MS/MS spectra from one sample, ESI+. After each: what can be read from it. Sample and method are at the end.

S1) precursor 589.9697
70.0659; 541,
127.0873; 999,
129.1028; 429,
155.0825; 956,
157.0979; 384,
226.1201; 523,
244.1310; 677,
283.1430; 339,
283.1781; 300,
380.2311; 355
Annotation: By mass alone: 129.1028 C6H13N2O+, 127.0873 C6H11N2O+, 70.0659 C4H8N+. Often a marker: 70.0659 (proline immonium); isomers are possible. No confident formula. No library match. Observed at 2.6 min.

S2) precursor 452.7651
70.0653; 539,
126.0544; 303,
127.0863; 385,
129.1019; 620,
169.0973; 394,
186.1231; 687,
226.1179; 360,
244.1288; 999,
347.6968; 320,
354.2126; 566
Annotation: By mass alone: 70.0653 C4H8N+. Often a marker: 70.0653 (proline immonium); isomers are possible. No confident formula. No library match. Observed at 2.7 min.

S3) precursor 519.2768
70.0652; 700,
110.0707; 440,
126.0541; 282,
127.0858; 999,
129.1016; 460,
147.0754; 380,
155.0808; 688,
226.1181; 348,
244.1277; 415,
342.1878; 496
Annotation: By mass alone: 147.0754 C5H11N2O3+, 70.0652 C4H8N+. Often a marker: 70.0652 (proline immonium); isomers are possible. No confident formula. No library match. Observed at 2.7 min.

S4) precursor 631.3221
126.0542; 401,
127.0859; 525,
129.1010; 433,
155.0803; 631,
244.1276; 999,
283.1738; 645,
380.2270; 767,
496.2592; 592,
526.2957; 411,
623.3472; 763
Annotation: No confident formula. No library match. Observed at 2.7 min.

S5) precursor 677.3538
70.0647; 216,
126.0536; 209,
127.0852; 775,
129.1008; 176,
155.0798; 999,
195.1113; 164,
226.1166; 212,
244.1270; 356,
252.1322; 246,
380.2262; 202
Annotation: By mass alone: 70.0647 C4H8N+. Often a marker: 70.0647 (proline immonium); isomers are possible. No confident formula. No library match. Observed at 2.7 min.

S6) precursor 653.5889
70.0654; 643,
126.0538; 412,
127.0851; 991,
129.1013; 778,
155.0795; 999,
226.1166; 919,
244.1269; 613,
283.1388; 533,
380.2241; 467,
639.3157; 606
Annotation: By mass alone: 70.0654 C4H8N+. Often a marker: 70.0654 (proline immonium); isomers are possible. No confident formula. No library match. Observed at 2.7 min.

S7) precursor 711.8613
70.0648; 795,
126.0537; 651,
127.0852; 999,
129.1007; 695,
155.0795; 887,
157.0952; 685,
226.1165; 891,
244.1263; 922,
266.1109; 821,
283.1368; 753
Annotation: By mass alone: 70.0648 C4H8N+. Often a marker: 70.0648 (proline immonium); isomers are possible. No confident formula. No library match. Observed at 2.7 min.

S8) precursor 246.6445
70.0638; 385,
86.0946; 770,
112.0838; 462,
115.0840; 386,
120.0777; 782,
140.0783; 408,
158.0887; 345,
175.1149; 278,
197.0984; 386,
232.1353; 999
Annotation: No confident formula. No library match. Observed at 2.8 min.

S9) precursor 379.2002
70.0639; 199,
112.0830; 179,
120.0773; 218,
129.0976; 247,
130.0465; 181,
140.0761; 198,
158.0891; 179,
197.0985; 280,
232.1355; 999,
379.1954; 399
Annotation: By mass alone: 70.0639 C4H8N+. Often a marker: 70.0639 (proline immonium); isomers are possible. No confident formula. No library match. Observed at 2.8 min.

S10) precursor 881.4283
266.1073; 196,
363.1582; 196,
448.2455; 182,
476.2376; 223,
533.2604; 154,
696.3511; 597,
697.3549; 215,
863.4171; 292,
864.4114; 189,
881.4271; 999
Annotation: Losses from the precursor: H2O to 863.4171. No confident formula. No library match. Observed at 2.8 min.

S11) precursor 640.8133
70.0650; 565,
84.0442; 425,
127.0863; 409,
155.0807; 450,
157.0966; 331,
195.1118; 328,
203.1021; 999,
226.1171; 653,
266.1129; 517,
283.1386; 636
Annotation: By mass alone: 84.0442 C4H6NO+, 70.0650 C4H8N+. Often a marker: 84.0442 (glutamate or glutamine fragment), 70.0650 (proline immonium); isomers are possible. No confident formula. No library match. Observed at 2.9 min.

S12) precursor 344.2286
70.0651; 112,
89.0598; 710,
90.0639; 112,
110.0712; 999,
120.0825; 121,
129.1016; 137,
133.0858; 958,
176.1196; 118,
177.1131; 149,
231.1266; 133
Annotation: [M+NH4]+ of C14H30O8, probably heptaethylene glycol, OCCOCCOCCOCCOCCOCCOCCO. This scan alone may not settle the call. Observed at 2.9 min.
Possible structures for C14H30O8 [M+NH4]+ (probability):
- heptaethylene glycol, OCCOCCOCCOCCOCCOCCOCCO (0.83)
- something else (0.17)

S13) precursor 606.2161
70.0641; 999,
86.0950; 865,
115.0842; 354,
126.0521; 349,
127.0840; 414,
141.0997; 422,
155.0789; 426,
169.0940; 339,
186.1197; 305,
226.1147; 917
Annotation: By mass alone: 86.0950 C5H12N+, 70.0641 C4H8N+. Often a marker: 86.0950 (leucine or isoleucine immonium), 70.0641 (proline immonium); isomers are possible. No confident formula. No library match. Observed at 3.0 min.

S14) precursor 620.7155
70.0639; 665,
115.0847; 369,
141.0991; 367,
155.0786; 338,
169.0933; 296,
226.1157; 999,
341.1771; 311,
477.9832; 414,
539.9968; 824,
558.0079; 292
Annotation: By mass alone: 70.0639 C4H8N+. Often a marker: 70.0639 (proline immonium); isomers are possible. No confident formula. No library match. Observed at 3.0 min.

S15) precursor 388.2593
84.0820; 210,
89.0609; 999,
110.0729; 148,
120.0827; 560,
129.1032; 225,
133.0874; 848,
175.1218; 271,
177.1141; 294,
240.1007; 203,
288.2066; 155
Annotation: By mass alone: 129.1032 C6H13N2O+, 89.0609 C4H9O2+, 84.0820 C5H10N+. Often a marker: 89.0609 (polyethylene glycol unit), 84.0820 (lysine or pipecolate immonium); isomers are possible. No confident formula. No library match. Observed at 3.1 min.

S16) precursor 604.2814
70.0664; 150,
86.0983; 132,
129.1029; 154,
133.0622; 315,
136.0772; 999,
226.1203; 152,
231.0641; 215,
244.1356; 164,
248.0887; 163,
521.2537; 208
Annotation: By mass alone: 129.1029 C6H13N2O+. No confident formula. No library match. Observed at 3.1 min.

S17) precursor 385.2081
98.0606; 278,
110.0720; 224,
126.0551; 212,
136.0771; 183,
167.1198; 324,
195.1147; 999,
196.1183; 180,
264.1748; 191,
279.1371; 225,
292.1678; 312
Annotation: No confident formula. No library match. Observed at 3.1 min.

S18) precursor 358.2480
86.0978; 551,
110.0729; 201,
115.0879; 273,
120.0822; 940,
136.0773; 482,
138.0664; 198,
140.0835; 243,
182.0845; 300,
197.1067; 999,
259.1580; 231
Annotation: No confident formula. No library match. Observed at 3.1 min.

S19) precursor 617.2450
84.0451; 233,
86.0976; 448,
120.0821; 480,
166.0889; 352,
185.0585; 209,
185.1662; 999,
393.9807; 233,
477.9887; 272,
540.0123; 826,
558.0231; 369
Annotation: By mass alone: 86.0976 C5H12N+, 84.0451 C4H6NO+. Often a marker: 86.0976 (leucine or isoleucine immonium), 84.0451 (glutamate or glutamine fragment); isomers are possible. No confident formula. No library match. Observed at 3.2 min.

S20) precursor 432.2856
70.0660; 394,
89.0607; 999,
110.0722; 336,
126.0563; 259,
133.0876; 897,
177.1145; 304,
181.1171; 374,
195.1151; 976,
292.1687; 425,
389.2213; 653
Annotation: By mass alone: 89.0607 C4H9O2+, 70.0660 C4H8N+. Often a marker: 89.0607 (polyethylene glycol unit), 70.0660 (proline immonium); isomers are possible. No confident formula. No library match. Observed at 3.2 min.

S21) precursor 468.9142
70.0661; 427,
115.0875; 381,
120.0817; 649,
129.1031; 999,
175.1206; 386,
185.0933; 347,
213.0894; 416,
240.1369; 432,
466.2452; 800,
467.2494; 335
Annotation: By mass alone: 129.1031 C6H13N2O+, 120.0817 C8H10N+, 115.0875 C5H11N2O+, 70.0661 C4H8N+. Often a marker: 120.0817 (phenylalanine immonium), 70.0661 (proline immonium); isomers are possible. No confident formula. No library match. Observed at 3.2 min.

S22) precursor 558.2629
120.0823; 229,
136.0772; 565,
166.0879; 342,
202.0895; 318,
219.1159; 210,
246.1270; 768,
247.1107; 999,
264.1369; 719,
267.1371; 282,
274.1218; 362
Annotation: No confident formula. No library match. Observed at 3.3 min.

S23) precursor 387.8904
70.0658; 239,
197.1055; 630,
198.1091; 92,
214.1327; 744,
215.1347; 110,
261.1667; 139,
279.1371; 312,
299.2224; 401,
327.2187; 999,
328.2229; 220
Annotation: By mass alone: 70.0658 C4H8N+. Often a marker: 70.0658 (proline immonium); isomers are possible. No confident formula. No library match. Observed at 3.3 min.

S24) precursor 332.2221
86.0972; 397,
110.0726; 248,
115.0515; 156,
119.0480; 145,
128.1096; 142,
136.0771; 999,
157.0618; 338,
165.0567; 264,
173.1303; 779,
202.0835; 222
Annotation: Best ion formula, uncertain: C20H30NO3+. This spectrum alone may not be enough to confirm it. Observed at 3.3 min.

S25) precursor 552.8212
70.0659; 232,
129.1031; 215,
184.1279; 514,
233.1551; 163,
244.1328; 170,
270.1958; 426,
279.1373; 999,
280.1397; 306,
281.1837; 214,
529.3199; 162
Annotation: By mass alone: 129.1031 C6H13N2O+, 70.0659 C4H8N+. Often a marker: 70.0659 (proline immonium); isomers are possible. No confident formula. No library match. Observed at 3.3 min.

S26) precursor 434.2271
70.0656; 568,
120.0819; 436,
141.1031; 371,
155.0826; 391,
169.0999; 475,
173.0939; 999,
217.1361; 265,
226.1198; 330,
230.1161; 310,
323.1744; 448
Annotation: By mass alone: 141.1031 C7H13N2O+, 120.0819 C8H10N+, 70.0656 C4H8N+. Often a marker: 120.0819 (phenylalanine immonium), 70.0656 (proline immonium); isomers are possible. No confident formula. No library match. Observed at 3.3 min.

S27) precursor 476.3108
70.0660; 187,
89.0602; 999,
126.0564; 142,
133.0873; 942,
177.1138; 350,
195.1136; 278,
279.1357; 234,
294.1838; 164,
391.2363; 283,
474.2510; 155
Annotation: By mass alone: 89.0602 C4H9O2+, 70.0660 C4H8N+. Often a marker: 89.0602 (polyethylene glycol unit), 70.0660 (proline immonium); isomers are possible. No confident formula. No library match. Observed at 3.3 min.

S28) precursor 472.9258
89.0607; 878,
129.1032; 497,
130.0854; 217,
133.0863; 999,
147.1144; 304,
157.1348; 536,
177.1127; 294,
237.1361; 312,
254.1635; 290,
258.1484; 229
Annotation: By mass alone: 129.1032 C6H13N2O+, 89.0607 C4H9O2+. Often a marker: 89.0607 (polyethylene glycol unit); isomers are possible. No confident formula. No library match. Observed at 3.3 min.

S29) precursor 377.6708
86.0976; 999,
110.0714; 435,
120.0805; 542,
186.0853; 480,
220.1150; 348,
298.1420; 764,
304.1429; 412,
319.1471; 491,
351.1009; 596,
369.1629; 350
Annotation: By mass alone: 120.0805 C8H10N+, 86.0976 C5H12N+. Often a marker: 120.0805 (phenylalanine immonium), 86.0976 (leucine or isoleucine immonium); isomers are possible. No confident formula. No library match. Observed at 3.3 min.

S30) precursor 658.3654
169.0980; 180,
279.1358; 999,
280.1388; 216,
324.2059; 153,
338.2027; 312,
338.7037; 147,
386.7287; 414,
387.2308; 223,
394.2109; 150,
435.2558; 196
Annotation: No confident formula. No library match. Observed at 3.3 min.

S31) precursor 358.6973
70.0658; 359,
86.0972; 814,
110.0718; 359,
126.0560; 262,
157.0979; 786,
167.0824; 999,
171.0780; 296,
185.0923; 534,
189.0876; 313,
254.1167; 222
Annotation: By mass alone: 126.0560 C6H8NO2+, 86.0972 C5H12N+, 70.0658 C4H8N+. Often a marker: 86.0972 (leucine or isoleucine immonium), 70.0658 (proline immonium); isomers are possible. No confident formula. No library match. Observed at 3.3 min.

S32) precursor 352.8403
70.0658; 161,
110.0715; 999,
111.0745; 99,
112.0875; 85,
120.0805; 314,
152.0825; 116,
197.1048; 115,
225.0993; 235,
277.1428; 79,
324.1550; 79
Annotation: By mass alone: 120.0805 C8H10N+, 70.0658 C4H8N+. Often a marker: 120.0805 (phenylalanine immonium), 70.0658 (proline immonium); isomers are possible. No confident formula. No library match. Observed at 3.4 min.

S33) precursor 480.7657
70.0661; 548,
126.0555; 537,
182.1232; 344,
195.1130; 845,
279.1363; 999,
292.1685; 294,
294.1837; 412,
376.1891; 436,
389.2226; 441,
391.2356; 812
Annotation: By mass alone: 70.0661 C4H8N+. Often a marker: 70.0661 (proline immonium); isomers are possible. No confident formula. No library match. Observed at 3.4 min.

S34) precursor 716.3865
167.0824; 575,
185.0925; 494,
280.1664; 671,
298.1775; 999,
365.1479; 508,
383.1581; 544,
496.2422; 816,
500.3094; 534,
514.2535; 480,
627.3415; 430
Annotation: Assigned ions: 280.1664 C14H22N3O3+, 185.0925 C8H13N2O3+, 167.0824 C8H11N2O2+. Ion C31H54N7O12+, likely [M+H]+ of C31H53N7O12; structure open. Observed at 3.4 min.

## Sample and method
Sample origin: Homo sapiens
MS platform: maXis
Time: time point 5
Extract: methanol
Material: saliva
Project: SEED - Saliva Metabolomics
Tags: SEED, Saliva
